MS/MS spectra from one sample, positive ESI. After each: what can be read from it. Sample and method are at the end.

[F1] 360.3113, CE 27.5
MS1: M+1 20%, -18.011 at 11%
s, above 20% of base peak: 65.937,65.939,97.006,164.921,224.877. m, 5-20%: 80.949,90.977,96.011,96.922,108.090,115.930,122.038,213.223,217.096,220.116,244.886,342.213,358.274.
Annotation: Ion formula probably C20H42NO4+. Another ion of the same compound would help confirm this. Much of the strong signal is not assigned to this ion. Eluted at 3.6 min.

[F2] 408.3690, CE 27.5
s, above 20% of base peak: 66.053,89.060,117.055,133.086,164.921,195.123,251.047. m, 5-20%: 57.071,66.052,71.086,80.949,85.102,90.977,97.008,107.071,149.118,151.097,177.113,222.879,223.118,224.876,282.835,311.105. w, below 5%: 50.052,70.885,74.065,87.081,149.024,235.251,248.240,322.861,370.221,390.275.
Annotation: Ion formula probably C22H50NO5+. The spectrum may be mixed. Eluted at 3.6 min.

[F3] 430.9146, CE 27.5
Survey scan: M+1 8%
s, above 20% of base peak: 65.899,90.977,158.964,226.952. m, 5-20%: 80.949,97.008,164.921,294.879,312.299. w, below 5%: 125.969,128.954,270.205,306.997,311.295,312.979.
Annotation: Reads as salt cluster ion (C6H6O12Na7+). Estimated probability 0.84. Eluted at 3.6 min.

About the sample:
Species: Homo sapiens
Acquired on: Thermo Q Exactive Orbitrap
Study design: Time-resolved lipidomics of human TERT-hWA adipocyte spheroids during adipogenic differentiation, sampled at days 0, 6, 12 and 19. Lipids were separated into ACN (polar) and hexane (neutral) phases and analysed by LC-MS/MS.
Material: Adipocyte spheroids
Strain: TERT-hWA
Time: day 6
Extract: hexane phase
Treatment: adipogenic differentiation cocktail
Method: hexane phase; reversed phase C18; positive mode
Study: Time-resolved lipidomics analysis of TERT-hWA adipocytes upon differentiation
